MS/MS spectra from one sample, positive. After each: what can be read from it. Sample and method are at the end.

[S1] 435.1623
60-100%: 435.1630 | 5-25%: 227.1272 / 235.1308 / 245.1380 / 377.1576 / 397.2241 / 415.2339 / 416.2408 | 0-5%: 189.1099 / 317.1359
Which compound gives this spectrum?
Best ion formula, uncertain: C20H28NaO9+. A better scan would help confirm this. RT 209 s.
Peak assignments: 435.1630 = precursor; 245.1380 = C12H21O5+; 227.1272 = C12H19O4+; 189.1099 = C9H17O4+

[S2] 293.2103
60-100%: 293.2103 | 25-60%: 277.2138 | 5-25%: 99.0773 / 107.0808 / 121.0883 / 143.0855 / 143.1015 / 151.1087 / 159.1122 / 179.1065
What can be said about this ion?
Best ion formula, uncertain: C18H29O3+. A better scan would help confirm this. RT 213 s.

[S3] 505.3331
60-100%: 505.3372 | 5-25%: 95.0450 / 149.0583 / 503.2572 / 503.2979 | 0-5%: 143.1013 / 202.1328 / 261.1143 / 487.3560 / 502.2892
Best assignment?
Best ion formula, uncertain: C24H50NaO9+. This ion alone may not settle the call. RT 215 s.

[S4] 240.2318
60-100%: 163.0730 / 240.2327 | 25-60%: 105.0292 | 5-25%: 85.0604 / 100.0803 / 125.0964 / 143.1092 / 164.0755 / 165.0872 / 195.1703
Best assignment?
Best ion formula, uncertain: C15H30NO+. Possibly formed in the source. Much of the strong signal is not assigned to this ion. RT 220 s.

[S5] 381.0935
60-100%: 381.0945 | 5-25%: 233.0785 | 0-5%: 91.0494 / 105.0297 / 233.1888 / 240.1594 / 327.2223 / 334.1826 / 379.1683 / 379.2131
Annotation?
Tentative formulas, best first: C17H21N2O4S2+ 0.13; C16H17N2O9+ 0.12. RT 217 s.

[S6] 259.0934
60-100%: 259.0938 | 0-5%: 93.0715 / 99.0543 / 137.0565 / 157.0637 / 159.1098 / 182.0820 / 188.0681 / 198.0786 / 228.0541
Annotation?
Best ion formula, uncertain: C13H16NaO4+. A better scan would help confirm this. RT 212 s.

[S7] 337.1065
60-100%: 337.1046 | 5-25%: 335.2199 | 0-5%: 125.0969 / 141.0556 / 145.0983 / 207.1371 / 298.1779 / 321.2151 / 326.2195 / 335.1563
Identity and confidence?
Best ion formula, uncertain: C18H18NaO5+. This ion alone may not settle the call. RT 211 s.

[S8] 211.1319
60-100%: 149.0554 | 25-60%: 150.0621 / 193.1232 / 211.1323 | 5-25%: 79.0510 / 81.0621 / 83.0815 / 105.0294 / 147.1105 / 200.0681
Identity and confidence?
The ion is C12H19O3+. A better scan would help confirm this. Much of the strong signal is not assigned to this ion. RT 214 s.

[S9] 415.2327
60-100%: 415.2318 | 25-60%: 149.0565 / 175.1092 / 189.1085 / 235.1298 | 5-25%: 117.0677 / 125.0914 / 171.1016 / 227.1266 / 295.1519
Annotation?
The ion is C21H35O8+. A better scan would help confirm this. RT 209 s.

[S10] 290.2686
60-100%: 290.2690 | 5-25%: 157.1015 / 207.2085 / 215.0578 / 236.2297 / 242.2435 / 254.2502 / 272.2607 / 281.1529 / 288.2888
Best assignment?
Best ion formula, uncertain: C16H36NO3+. A better scan would help confirm this. RT 227 s.

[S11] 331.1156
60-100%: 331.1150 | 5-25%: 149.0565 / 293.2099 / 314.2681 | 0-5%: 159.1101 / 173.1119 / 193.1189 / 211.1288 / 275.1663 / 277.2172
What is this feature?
Best ion formula, uncertain: C16H20NaO6+. A better scan would help confirm this. RT 211 s.

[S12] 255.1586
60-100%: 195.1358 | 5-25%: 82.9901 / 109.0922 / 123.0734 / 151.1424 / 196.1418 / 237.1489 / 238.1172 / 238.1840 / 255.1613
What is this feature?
The ion is C12H24NaO4+. A better scan would help confirm this. RT 219 s.
Peak assignments: 195.1358 = C10H20NaO2+ loss of C2H4O2

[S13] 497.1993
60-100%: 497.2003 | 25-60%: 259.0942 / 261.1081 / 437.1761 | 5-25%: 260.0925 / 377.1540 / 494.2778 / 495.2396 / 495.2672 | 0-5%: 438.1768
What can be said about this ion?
Best ion formula, uncertain: C22H34NaO11+. A better scan would help confirm this. RT 209 s.
Peak assignments: 497.2003 = precursor; 437.1761 = C20H30NaO9+ loss of C2H4O2; 261.1081 = C13H18NaO4+

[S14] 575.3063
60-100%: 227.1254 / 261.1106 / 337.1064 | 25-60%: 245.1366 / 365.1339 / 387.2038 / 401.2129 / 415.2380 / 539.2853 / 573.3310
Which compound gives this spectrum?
The ion is C28H47O12+. A better scan would help confirm this. RT 227 s.

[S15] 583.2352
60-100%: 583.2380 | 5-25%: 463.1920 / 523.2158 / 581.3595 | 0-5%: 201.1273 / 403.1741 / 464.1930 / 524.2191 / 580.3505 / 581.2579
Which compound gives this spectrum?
Best ion formula, uncertain: C26H40NaO13+. A better scan would help confirm this. RT 218 s.
Peak assignments: 583.2380 = precursor; 403.1741 = C20H28NaO7+; 201.1273 = C14H17O+

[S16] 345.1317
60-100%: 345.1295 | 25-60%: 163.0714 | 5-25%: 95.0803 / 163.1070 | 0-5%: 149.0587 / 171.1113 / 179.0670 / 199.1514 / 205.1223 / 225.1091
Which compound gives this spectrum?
Best ion formula, uncertain: C17H22NaO6+. A better scan would help confirm this. RT 218 s.
Peak assignments: 345.1295 = precursor; 205.1223 = C13H17O2+; 179.0670 = C8H12NaO3+; 163.1070 = C9H16NaO+; 163.0714 = C8H12NaO2+; 149.0587 = C9H9O2+

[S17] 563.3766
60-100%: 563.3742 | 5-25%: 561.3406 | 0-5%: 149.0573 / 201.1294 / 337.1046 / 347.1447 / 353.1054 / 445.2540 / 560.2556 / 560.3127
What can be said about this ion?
Best ion formula, uncertain: C27H56NaO10+. This ion alone may not settle the call. RT 225 s.

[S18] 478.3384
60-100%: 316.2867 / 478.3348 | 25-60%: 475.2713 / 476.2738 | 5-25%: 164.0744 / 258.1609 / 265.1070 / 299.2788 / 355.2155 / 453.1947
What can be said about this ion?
Best ion formula, uncertain: C24H48NO8+. A better scan would help confirm this. RT 225 s.

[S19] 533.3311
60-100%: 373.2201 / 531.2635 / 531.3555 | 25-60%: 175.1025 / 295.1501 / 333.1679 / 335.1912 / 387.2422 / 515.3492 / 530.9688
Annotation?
Best ion formula, uncertain: C27H49O10+. A better scan would help confirm this. RT 226 s.

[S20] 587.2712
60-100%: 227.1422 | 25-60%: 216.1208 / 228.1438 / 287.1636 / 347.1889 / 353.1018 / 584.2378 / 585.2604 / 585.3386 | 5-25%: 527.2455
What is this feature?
The ion is C28H43O13+. This ion alone may not settle the call. Much of the strong signal is not assigned to this ion. RT 224 s.

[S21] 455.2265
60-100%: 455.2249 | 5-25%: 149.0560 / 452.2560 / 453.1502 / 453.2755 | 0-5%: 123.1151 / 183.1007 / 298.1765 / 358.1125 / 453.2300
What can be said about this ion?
Best ion formula, uncertain: C21H36NaO9+. This ion alone may not settle the call. RT 210 s.

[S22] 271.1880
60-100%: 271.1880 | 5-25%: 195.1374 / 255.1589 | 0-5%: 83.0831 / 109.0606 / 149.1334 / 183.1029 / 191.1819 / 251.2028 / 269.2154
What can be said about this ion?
Best ion formula, uncertain: C15H27O4+. The call may need more than this one scan. RT 218 s.

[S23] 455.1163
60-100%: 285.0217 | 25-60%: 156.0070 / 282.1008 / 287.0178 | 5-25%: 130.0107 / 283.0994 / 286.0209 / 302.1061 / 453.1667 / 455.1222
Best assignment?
Ion C19H24ClN4O5S+, likely [M+H]+ of C19H23ClN4O5S; structure open. RT 219 s.
Structure candidates for C19H23ClN4O5S [M+H]+, most likely first: O=C(O)CCCCCCCC(=O)Nc1ccc(S(=O)(=O)Nc2ccc(Cl)nn2)cc1 (in silico): 0.18; something else: 0.82
Peak assignments: 286.0209 = C10H9ClN3O5+; 285.0217 = C10H10ClN4O2S+

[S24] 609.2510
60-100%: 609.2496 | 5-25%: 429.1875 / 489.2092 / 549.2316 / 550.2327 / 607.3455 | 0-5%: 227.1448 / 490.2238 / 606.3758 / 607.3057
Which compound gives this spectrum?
Best ion formula, uncertain: C28H42NaO13+. RT 225 s.
Peak assignments: 609.2496 = precursor; 429.1875 = C22H30NaO7+

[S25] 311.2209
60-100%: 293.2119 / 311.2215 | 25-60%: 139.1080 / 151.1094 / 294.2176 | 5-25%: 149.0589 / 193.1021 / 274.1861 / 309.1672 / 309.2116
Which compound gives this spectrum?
Best ion formula, uncertain: C18H31O4+. RT 212 s.

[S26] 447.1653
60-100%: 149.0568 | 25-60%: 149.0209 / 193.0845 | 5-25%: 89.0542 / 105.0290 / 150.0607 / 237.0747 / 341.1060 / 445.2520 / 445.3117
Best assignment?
Best ion formula, uncertain: C23H27O9+. A better scan would help confirm this. Much of the strong signal is not assigned to this ion. RT 220 s.

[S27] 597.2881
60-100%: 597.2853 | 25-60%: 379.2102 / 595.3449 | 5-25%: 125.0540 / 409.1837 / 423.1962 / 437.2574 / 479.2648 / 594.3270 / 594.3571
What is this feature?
The ion is C28H46NaO12+. This ion alone may not settle the call. RT 227 s.

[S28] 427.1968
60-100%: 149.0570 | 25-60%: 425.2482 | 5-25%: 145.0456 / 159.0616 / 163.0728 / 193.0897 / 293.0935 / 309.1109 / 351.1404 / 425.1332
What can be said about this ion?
Best ion formula, uncertain: C25H28N2NaO3+. This ion alone may not settle the call. RT 218 s.
Peak assignments: 163.0728 = C8H12NaO2+; 149.0570 = C7H10NaO2+

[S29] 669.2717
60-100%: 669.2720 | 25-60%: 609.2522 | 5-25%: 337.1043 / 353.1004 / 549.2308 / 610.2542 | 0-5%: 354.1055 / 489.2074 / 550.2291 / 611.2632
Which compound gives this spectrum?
Best ion formula, uncertain: C30H46NaO15+. RT 225 s.
Peak assignments: 669.2720 = precursor; 489.2074 = C24H34NaO9+

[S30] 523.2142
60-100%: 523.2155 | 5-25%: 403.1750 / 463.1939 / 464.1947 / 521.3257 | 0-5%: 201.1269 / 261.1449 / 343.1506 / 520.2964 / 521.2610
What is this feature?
Best ion formula, uncertain: C24H36NaO11+. RT 217 s.
Peak assignments: 523.2155 = precursor; 343.1506 = C18H24NaO5+; 201.1269 = C14H17O+

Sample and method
Sample origin: Homo sapiens
Acquired on: maXis
This injection: material: skin; clinical group: healthy
Data set: DrugMetabolism
Accession: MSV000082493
